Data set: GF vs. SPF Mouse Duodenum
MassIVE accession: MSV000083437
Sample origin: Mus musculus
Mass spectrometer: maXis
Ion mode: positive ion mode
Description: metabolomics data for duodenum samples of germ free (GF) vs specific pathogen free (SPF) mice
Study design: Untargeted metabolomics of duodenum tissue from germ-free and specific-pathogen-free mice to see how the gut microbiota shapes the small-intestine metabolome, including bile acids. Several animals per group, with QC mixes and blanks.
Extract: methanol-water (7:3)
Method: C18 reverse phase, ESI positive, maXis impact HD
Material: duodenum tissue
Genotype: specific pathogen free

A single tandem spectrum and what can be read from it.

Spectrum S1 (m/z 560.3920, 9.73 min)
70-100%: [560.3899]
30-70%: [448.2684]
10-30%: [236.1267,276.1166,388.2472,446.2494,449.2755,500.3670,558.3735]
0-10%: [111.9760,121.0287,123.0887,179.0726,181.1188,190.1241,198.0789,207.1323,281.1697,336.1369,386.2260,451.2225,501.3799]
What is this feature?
C31H55NNaO6+; most likely C31H55NO6 as [M+Na]+. No structure assigned. This scan alone may not settle the call.
